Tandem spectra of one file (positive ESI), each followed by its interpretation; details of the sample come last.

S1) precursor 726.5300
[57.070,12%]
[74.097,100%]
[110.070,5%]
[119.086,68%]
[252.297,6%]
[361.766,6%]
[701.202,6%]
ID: Small ions: 119.086 C9H11+, 74.097 C4H12N+, 57.070 C4H9+. Candidate ion formulas, none certain: C44H72NO7+, score 0.72. If right, neutral C44H71NO7, [M+H]+. Retention 6.8 min.

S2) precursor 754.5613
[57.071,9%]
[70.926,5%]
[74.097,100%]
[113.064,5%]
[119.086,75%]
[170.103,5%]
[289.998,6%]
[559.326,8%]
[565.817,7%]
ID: Small ions: 119.086 C9H11+, 74.097 C4H12N+. Retention 7.1 min.

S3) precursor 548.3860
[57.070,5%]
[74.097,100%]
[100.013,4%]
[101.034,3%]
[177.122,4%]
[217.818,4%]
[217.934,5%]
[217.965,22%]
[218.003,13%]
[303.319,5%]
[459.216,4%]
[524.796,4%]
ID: Small ions: 74.097 C4H12N+, 57.070 C4H9+. Retention 7.1 min.

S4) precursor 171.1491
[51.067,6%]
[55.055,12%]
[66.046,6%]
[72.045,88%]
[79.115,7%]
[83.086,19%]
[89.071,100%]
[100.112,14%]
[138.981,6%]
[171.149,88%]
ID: C9H19N2O+; most likely C9H18N2O as [M+H]+. No structure assigned. Retention 7.8 min.
Structure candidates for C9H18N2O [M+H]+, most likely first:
3-Cyclohexyl-1,1-dimethylurea, CN(C)C(=O)NC1CCCCC1, p=0.28
other, p=0.72

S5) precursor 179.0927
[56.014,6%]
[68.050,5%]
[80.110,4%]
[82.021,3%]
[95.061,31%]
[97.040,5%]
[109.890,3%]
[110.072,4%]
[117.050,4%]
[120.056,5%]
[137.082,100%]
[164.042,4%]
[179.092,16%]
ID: Losses from the precursor: C2H2O to 137.082. C8H11N4O+; most likely C8H10N4O as [M+H]+. No structure assigned. Retention 8.1 min.

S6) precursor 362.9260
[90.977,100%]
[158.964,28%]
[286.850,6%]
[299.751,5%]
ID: Likely inorganic or metal-containing ion. Retention 8.1 min.

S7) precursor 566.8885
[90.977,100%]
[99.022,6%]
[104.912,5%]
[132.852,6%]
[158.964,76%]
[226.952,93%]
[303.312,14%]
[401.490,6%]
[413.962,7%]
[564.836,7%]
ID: Likely inorganic or metal-containing ion. Retention 8.1 min.

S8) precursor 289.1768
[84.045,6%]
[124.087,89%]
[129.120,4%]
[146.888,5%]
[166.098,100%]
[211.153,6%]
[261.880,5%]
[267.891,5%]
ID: C14H21N6O+; most likely C14H20N6O as [M+H]+. No structure assigned. Retention 8.1 min.

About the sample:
Listed for the study as a whole: Botrytis cinerea, Bacillus subtilis
MS platform: Q Exactive HF
Method: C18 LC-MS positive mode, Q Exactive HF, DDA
Data set: Botrytis-Bacillus - Interaction
